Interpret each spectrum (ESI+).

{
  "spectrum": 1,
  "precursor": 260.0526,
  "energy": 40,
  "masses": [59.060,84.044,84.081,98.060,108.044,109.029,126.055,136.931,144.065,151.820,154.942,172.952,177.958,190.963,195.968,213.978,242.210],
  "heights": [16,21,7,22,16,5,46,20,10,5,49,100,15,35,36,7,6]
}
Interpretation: Best ion formula, uncertain: C6H15NO8P+. Much of the strong signal is not assigned to this ion. The spectrum may be mixed. RT = 14.0 min

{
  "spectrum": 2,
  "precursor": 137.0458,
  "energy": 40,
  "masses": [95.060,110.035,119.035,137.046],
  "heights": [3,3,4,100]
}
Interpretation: Precursor loses H2O to 119.035, HCN to 110.035. Assigned ions: 119.035 C5H3N4+, 110.035 C4H4N3O+. [M+H]+ of C5H4N4O; a weak lead is Allopurinol, Oc1ncnc2n[nH]cc12 or something close to it. Estimated probability 0.52. The spectrum may be mixed. RT = 14.1 min.
Chance of each structure for C5H4N4O [M+H]+: Allopurinol, Oc1ncnc2n[nH]cc12 (0.48); Hypoxanthine, Oc1ncnc2nc[nH]c12 (0.06); 2-Hydroxypurine, O=c1ncc2[nH]cnc2[nH]1 (0.05); other (0.41)

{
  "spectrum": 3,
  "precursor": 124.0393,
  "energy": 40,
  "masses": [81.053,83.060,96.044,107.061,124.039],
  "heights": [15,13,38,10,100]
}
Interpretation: Precursor loses CO to 96.044. C6H6NO2+; most likely C6H5NO2 as [M+H]+. No structure assigned. Estimated probability 0.84. The spectrum may be mixed. RT = 14.1 min.
Chance of each structure for C6H5NO2 [M+H]+: Isonicotinic acid, O=C(O)c1ccncc1 (0.36); Picolinic acid, O=C(O)c1ccccn1 (0.05); other (0.59)

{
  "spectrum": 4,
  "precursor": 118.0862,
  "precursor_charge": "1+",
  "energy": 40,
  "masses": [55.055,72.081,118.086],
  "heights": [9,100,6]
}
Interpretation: Precursor loses CH2O2 to 72.081. Peaks explained: 72.081 C4H10N+, 55.055 C4H7+. The ion is C5H12NO2+. Class: Carboxylic acids and derivatives. Estimated probability 1.00. RT = 14.2 min

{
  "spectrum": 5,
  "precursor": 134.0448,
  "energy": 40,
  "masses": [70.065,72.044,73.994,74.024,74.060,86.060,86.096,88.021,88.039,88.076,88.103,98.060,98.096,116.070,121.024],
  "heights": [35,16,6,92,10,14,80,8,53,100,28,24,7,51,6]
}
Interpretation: Precursor loses CH2O2 to 88.039, C2H4O2 to 74.024. Best ion formula, uncertain: C4H8NO4+. The call may need more than this one scan. The spectrum may be mixed. RT = 14.4 min

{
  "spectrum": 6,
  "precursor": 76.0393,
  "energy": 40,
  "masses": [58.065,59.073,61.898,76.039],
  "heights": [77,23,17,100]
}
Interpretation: Best ion formula, uncertain: C2H6NO2+. Much of the strong signal is not assigned to this ion. RT = 14.4 min

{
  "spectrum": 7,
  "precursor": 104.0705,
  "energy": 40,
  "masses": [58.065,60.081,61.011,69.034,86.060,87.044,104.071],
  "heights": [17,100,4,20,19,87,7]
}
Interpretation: Precursor loses NH3 to 87.044, CO2 to 60.081. Fragments: 87.044 C4H7O2+, 86.060 C4H8NO+, 69.034 C4H5O+, 60.081 C3H10N+, 58.065 C3H8N+. C4H10NO2+; most likely C4H9NO2 as [M+H]+. No structure assigned. Estimated probability 0.88. The spectrum may be mixed. RT = 14.5 min.
Chance of each structure for C4H9NO2 [M+H]+: gamma-Aminobutyric acid, NCCCC(=O)O (0.31); 3-Aminobutanoic acid, CC(N)CC(=O)O (0.04); other (0.65)

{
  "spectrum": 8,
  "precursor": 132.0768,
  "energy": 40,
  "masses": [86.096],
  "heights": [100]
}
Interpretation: Best ion formula, uncertain: C4H10N3O2+. Another ion of the same compound would help confirm this. Much of the strong signal is not assigned to this ion. The spectrum may be mixed. RT = 14.8 min

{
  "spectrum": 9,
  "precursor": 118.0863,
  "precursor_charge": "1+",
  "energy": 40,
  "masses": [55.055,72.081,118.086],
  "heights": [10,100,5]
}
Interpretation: Precursor loses CH2O2 to 72.081. Main product ions: 72.081 C4H10N+, 55.055 C4H7+. The ion is C5H12NO2+. Estimated probability 1.00. RT = 14.9 min

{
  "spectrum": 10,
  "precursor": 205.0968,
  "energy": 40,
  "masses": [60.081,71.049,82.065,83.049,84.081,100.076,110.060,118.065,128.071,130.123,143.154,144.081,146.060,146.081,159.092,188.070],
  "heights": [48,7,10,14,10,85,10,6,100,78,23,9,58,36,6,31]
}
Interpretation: Precursor loses NH3 to 188.070. Assigned ions: 188.070 C11H10NO2+, 146.060 C9H8NO+, 128.071 C6H10NO2+, 100.076 C5H10NO+. [M+H]+ of C11H12N2O2; best candidate, uncertain: Tryptophan, NC(Cc1c[nH]c2ccccc12)C(=O)O. Estimated probability 0.53. The spectrum may be mixed. RT = 15.0 min.
Chance of each structure for C11H12N2O2 [M+H]+: Tryptophan, NC(Cc1c[nH]c2ccccc12)C(=O)O (0.53); other (0.47)

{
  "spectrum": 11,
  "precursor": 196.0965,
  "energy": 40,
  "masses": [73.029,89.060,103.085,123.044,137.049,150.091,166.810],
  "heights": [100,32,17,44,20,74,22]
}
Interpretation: Precursor loses CH2O2 to 150.091. Low-mass fragments fit 150.091 C9H12NO+, 123.044 C7H7O2+, 89.060 C4H9O2+, 73.029 C3H5O2+. Often a marker: 89.060 (polyethylene glycol unit); isomers are possible. No confident formula. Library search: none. RT = 15.0 min

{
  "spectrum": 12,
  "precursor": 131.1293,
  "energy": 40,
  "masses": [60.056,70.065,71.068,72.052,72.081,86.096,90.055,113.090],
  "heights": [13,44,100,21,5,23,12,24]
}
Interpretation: Main product ions: 72.081 C4H10N+, 70.065 C4H8N+. The ion is C5H15N4+. Much of the strong signal is not assigned to this ion. The spectrum may be mixed. RT = 15.0 min

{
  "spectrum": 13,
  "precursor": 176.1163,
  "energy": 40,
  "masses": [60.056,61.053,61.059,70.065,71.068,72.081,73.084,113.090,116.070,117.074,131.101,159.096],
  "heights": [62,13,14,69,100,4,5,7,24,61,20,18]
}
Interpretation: Low-mass fragments fit 116.070 C5H10NO2+, 70.065 C4H8N+. Often a marker: 70.065 (proline immonium); isomers are possible. No confident formula. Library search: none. The spectrum may be mixed. RT = 15.0 min

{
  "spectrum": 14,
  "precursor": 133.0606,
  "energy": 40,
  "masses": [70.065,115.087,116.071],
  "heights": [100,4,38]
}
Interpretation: C4H9N2O3+; most likely C4H8N2O3 as [M+H]+. No structure assigned. The spectrum may be mixed. RT = 15.1 min

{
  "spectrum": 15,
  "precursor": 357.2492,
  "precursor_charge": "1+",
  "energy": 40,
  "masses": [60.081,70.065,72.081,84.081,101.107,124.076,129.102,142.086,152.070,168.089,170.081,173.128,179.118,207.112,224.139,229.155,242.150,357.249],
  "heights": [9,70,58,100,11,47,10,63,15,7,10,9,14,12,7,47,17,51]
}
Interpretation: Best ion formula, uncertain: C17H33N4O4+. The call may need more than this one scan. Estimated probability 0.77. RT = 15.4 min

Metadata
Species named by the depositors: Homo sapiens
MS platform: Thermo Q Exactive Plus Orbitrap
Preparation in this study: CD163 magnetic bead isolation of myeloid cells, dried, reconstituted in 50% acetonitrile; HILIC XBridge Amide column, Q Exactive Plus, positive/negative polarity switching, m/z 70-850.
Sample metadata: chromatography: HILIC; Water''s Xbridge amide (100 x 3mm, 3.5 um); material: Brain
Dataset: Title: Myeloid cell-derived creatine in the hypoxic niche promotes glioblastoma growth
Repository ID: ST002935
